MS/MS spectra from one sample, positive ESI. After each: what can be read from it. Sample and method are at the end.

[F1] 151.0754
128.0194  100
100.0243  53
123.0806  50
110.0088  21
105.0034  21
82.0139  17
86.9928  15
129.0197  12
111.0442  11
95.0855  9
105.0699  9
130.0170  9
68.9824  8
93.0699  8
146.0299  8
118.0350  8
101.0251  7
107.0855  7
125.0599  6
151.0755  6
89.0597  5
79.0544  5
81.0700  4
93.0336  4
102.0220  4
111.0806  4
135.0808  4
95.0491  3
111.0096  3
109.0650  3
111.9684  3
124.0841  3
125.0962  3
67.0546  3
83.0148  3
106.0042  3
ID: The ion is C9H11O2+. Some main peaks are unassigned, so the spectrum may be mixed. Retention time: 145 s.

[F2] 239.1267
99.0441  100 C5H7O2+ (loss of C8H12O2)
149.0963  71 C10H13O+ (loss of C3H6O3)
123.0806  70 C8H11O+ (loss of C5H8O3)
207.1381  66
95.0492  35 C6H7O+ (loss of C7H12O3)
125.0964  33 C8H13O+ (loss of C5H6O3)
109.0650  33 C7H9O+ (loss of C6H10O3)
71.0493  31 C4H7O+ (loss of C9H12O3)
107.0855  28 C8H11+ (loss of C5H8O4)
141.0912  25 C8H13O2+ (loss of C5H6O2)
223.1327  25
153.0911  24 C9H13O2+ (loss of C4H6O2)
101.0598  22 C5H9O2+ (loss of C8H10O2)
95.0855  21 C7H11+ (loss of C6H8O4)
119.0856  21 C9H11+ (loss of C4H8O4)
97.0648  19 C6H9O+ (loss of C7H10O3)
151.0754  19 C9H11O2+ (loss of C4H8O2)
81.0700  18 C6H9+ (loss of C7H10O4)
99.0804  18 C6H11O+ (loss of C7H8O3)
205.1228  17
165.0912  16 C10H13O2+ (loss of C3H6O2)
143.1068  16 C8H15O2+ (loss of C5H4O2)
135.0806  15 C9H11O+ (loss of C4H8O3)
127.0757  15 C7H11O2+ (loss of C6H8O2)
207.0654  15
109.1013  14 C8H13+ (loss of C5H6O4)
121.1014  14 C9H13+ (loss of C4H6O4)
225.0757  14
163.1114  13 C11H15O+ (loss of C2H4O3)
105.0700  13 C8H9+ (loss of C5H10O4)
161.0960  12 C11H13O+ (loss of C2H6O3)
137.0601  12 C8H9O2+ (loss of C5H10O2)
137.0966  12 C9H13O+ (loss of C4H6O3)
147.0806  11 C10H11O+ (loss of C3H8O3)
167.1070  11 C10H15O2+ (loss of C3H4O2)
83.0493  11 C5H7O+ (loss of C8H12O3)
ID: Tentative composition C13H19O4+. Retention time: 147 s.

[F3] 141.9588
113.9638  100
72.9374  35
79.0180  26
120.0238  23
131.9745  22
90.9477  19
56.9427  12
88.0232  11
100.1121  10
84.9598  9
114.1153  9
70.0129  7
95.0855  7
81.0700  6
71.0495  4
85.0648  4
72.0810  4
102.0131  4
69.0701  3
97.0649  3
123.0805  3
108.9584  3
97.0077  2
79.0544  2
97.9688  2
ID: Probably not a sample metabolite as such: iron adduct ion, FeC3H4NO2+. Retention time: 146 s.

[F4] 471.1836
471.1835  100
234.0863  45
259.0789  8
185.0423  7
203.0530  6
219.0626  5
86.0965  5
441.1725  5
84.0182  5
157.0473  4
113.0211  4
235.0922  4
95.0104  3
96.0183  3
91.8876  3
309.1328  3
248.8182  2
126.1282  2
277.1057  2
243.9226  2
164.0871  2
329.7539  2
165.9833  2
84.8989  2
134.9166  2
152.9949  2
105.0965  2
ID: Precursor loses CH2O to 441.1725. Low-mass fragments fit 126.1282 C8H16N+, 86.0965 C5H12N+. Retention time: 146 s.

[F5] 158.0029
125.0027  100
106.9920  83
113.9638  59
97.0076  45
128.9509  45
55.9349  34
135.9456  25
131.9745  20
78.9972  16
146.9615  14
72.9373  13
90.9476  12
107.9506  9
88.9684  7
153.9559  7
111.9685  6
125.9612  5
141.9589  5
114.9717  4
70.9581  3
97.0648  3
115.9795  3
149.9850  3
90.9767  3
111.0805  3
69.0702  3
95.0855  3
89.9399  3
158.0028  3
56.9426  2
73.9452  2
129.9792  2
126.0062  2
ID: Probably not a sample metabolite as such: iron adduct ion, FeC5H10O2+. A better scan would help confirm this. Retention time: 135 s.

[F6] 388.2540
89.0597  100 C4H9O2+ from *CCOCCO
133.0862  61 C6H13O3+ from *CCOCCOCCO
371.2274  18 C16H35O9+ (loss of NH3)
177.1123  15 C8H17O4+ from *CCOCCOCCOCCO
90.0630  5
87.0441  4 C4H7O2+
134.0894  4
372.2314  4
283.1751  2
221.1382  2
ID: Likely Octaethylene glycol, OCCOCCOCCOCCOCCOCCOCCOCCO (C16H34O9, [M+NH4]+). Retention time: 144 s.
Structure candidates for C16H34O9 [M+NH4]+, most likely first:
  Octaethylene glycol, OCCOCCOCCOCCOCCOCCOCCOCCO 0.90
  something else 0.10

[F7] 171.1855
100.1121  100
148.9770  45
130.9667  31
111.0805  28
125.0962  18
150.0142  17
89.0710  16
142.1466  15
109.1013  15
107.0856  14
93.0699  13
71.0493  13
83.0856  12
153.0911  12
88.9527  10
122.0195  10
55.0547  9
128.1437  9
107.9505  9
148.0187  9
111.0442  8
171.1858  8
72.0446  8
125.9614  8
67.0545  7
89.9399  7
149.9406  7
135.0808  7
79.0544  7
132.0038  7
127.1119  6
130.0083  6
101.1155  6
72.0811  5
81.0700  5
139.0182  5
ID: Ion C10H23N2+, likely [M+H]+ of C10H22N2; structure open. Some main peaks are unassigned, so the spectrum may be mixed. Retention time: 142 s.

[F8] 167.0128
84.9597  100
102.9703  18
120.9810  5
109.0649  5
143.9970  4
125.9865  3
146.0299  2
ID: Reads as inorganic or metal-containing ion. Retention time: 139 s.

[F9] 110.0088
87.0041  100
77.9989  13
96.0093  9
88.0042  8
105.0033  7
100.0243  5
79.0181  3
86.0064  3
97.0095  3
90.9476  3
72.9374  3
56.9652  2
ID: Probably not a sample metabolite as such: magnesium adduct ion, MgC3H4NO2+. Retention time: 139 s.

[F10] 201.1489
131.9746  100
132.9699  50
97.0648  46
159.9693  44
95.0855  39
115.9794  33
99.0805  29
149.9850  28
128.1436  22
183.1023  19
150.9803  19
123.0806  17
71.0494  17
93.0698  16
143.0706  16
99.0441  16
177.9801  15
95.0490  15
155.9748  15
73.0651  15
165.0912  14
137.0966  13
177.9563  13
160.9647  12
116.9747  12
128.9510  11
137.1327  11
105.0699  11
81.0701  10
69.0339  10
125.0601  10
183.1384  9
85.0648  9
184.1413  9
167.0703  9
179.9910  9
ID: Ion C11H21O3+, likely [M+H]+ of C11H20O3; structure open. Some main peaks are unassigned, so the spectrum may be mixed. Retention time: 140 s.

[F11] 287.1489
167.0704  100 C9H11O3+ (loss of C5H12O3)
253.1067  57 C13H17O5+ (loss of CH6O)
163.0753  57
195.1020  39 C11H15O3+ (loss of C3H8O3)
90.9766  32
107.0492  32 C7H7O+ (loss of C7H16O5)
213.1127  32 C11H17O4+ (loss of C3H6O2)
271.1184  24 C13H19O6+ (loss of CH4)
207.1382  24 C13H19O2+ (loss of CH4O4)
235.0963  24 C13H15O4+ (loss of CH8O2)
135.0807  20 C9H11O+ (loss of C5H12O5)
149.0962  17 C10H13O+ (loss of C4H10O5)
193.0864  17 C11H13O3+ (loss of C3H10O3)
168.0737  15
99.0440  14 C5H7O2+ (loss of C9H16O4)
125.0599  13 C7H9O2+ (loss of C7H14O4)
209.1172  13 C12H17O3+ (loss of C2H6O3)
101.0598  12 C5H9O2+ (loss of C9H14O4)
216.1017  11
220.9347  10
236.8781  7
211.0961  7 C11H15O4+ (loss of C3H8O2)
207.1020  7 C12H15O3+ (loss of C2H8O3)
214.1152  7
109.0650  7 C7H9O+ (loss of C7H14O5)
272.0925  7
165.0912  7 C10H13O2+ (loss of C4H10O4)
217.0862  6 C13H13O3+ (loss of CH10O3)
143.1068  6 C8H15O2+ (loss of C6H8O4)
164.0778  6
123.0442  6 C7H7O2+ (loss of C7H16O4)
254.1105  6
225.1491  6 C13H21O3+ (loss of CH2O3)
125.0963  6 C8H13O+ (loss of C6H10O5)
251.1282  5 C14H19O4+ (loss of 2 H2O)
235.1327  5
ID: Ion C14H23O6+, likely [M+H]+ of C14H22O6; structure open. Retention time: 145 s.

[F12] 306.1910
207.1381  100 C13H19O2+ (loss of CH9NO4)
225.1486  49 C13H21O3+ (loss of CH7NO3)
149.0962  37 C10H13O+ (loss of C4H15NO5)
101.0598  36 C5H9O2+
143.1069  23 C8H15O2+ (loss of C6H13NO4)
243.1589  17 C13H23O4+ (loss of CH5NO2)
123.0806  17 C8H11O+ (loss of C6H17NO5)
99.0441  16 C5H7O2+
153.0912  13 C9H13O2+ (loss of C5H15NO4)
208.1416  11
125.0964  10 C8H13O+ (loss of C6H15NO5)
121.1014  8 C9H13+ (loss of C5H15NO6)
226.1524  8
127.1123  7 C8H15O+ (loss of C6H13NO5)
119.0860  7 C9H11+ (loss of C5H17NO6)
107.0856  6 C8H11+ (loss of C6H17NO6)
161.1325  6 C12H17+ (loss of C2H11NO6)
167.1066  6 C10H15O2+ (loss of C4H13NO4)
109.0650  5 C7H9O+ (loss of C7H19NO5)
165.1283  5 C11H17O+ (loss of C3H11NO5)
91.8895  5
189.1279  5 C13H17O+ (loss of CH11NO5)
97.0648  5 C6H9O+
95.0492  5 C6H7O+
83.0493  5 C5H7O+
150.0993  4
55.0547  4 C4H7+
127.0751  4 C7H11O2+ (loss of C7H17NO4)
97.1014  4 C7H13+
244.1629  4
109.1013  4
147.0808  4
233.2342  3
95.0856  3
161.0807  3
152.9068  3
ID: Ion C14H28NO6+, likely [M+NH4]+ of C14H24O6; structure open. Retention time: 146 s.

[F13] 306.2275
207.1381  100 C13H19O2+ (loss of C2H13NO3)
225.1484  60 C13H21O3+ (loss of C2H11NO2)
149.0963  48 C10H13O+ (loss of C5H19NO4)
101.0598  31 C5H9O2+
143.1069  27 C8H15O2+ (loss of C7H17NO3)
243.1591  20 C13H23O4+ (loss of C2H9NO)
99.0440  19 C5H7O2+
125.0964  16 C8H13O+ (loss of C7H19NO4)
123.0805  14 C8H11O+ (loss of C7H21NO4)
208.1413  13
139.0760  12 C8H11O2+ (loss of C7H21NO3)
226.1519  11
109.1015  10 C8H13+ (loss of C7H19NO5)
161.1327  10 C12H17+ (loss of C3H15NO5)
189.1280  10 C13H17O+ (loss of C2H15NO4)
119.0859  9 C9H11+ (loss of C6H21NO5)
167.1070  9 C10H15O2+ (loss of C5H17NO3)
121.1015  8 C9H13+ (loss of C6H19NO5)
109.0651  8 C7H9O+ (loss of C8H23NO4)
150.0998  6
71.0495  6 C4H7O+
55.0548  5 C4H7+
83.0494  5 C5H7O+
85.0651  5 C5H9O+
141.0912  5 C8H13O2+ (loss of C7H19NO3)
90.9768  5
95.0492  5 C6H7O+
127.1121  5 C8H15O+ (loss of C7H17NO4)
107.0857  4 C8H11+ (loss of C7H21NO5)
69.0338  4 C4H5O+
153.0913  4 C9H13O2+ (loss of C6H19NO3)
165.1278  4
289.1414  4
97.0649  3
169.0865  3
121.0649  3
ID: Ion C15H32NO5+, likely [M+NH4]+ of C15H28O5; structure open. Retention time: 149 s.

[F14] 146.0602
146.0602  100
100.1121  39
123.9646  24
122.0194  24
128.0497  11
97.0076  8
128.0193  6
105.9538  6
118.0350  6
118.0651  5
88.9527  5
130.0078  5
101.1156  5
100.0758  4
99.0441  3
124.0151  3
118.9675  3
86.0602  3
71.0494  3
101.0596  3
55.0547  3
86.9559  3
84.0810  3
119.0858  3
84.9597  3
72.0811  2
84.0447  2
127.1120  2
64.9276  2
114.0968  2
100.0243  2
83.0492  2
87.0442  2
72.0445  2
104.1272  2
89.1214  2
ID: The ion is C9H8NO+. A better scan would help confirm this. Retention time: 146 s.

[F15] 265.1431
265.1426  100 C15H21O4+ precursor
122.0714  60
193.0864  41 C11H13O3+ (loss of C4H8O)
109.0650  26 C7H9O+ (loss of C8H12O3)
249.1120  23 C14H17O4+ (loss of CH4)
111.0441  23 C6H7O2+ (loss of C9H14O2)
247.1326  20 C15H19O3+ (loss of H2O)
243.0540  20
175.0757  20 C11H11O2+ (loss of C4H10O2)
119.0859  17 C9H11+ (loss of C6H10O4)
229.1228  17 C15H17O2+ (loss of 2 H2O)
189.0914  17 C12H13O2+ (loss of C3H8O2)
147.0806  15 C10H11O+ (loss of C5H10O3)
145.1013  15 C11H13+ (loss of C4H8O4)
99.0440  14 C5H7O2+ (loss of C10H14O2)
123.0806  13 C8H11O+ (loss of C7H10O3)
121.1017  12 C9H13+ (loss of C6H8O4)
187.1122  12 C13H15O+ (loss of C2H6O3)
161.0959  12 C11H13O+ (loss of C4H8O3)
93.0700  11 C7H9+ (loss of C8H12O4)
173.0963  10 C12H13O+ (loss of C3H8O3)
83.0853  10 C6H11+ (loss of C9H10O4)
159.1169  9 C12H15+ (loss of C3H6O4)
95.0855  9 C7H11+ (loss of C8H10O4)
143.0858  9 C11H11+ (loss of C4H10O4)
121.0649  9 C8H9O+ (loss of C7H12O3)
231.1381  9
191.1067  9 C12H15O2+ (loss of C3H6O2)
248.1647  9
130.0500  8
144.0478  8
105.0701  8 C8H9+ (loss of C7H12O4)
95.0492  8 C6H7O+ (loss of C9H14O3)
148.0612  8
137.0597  8 C8H9O2+ (loss of C7H12O2)
91.8886  8
ID: Tentative composition C15H21O4+. Retention time: 148 s.
Structure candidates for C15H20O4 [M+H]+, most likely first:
  6-hydroxy-4-oxopseudoguai-2(3)-en-12,8-olide, CC1CC2OC(=O)C(C)C2C(O)C2(C)C(=O)C=CC12 0.06
  CC1=C2CC3OC3(C)CCC3OC3(C)CC2OC1=O 0.04
  CC(=O)C(C)=CCC1C(C=C(C)C=O)OC(=O)C1C 0.03
  something else 0.87

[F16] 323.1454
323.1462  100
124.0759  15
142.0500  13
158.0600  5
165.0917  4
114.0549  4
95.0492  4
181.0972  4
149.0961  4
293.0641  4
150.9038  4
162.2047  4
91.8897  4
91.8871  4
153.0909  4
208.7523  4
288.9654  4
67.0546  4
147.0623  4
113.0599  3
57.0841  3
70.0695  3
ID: Tentative composition C15H24NaO6+. A better scan would help confirm this. Retention time: 149 s.

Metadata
Sample origin: Homo sapiens
MS platform: Q Exactive
Material: stool
Clinical group: schizophrenia
Method: positive mode, Q Exactive
Title: Schizophrenia and aging study
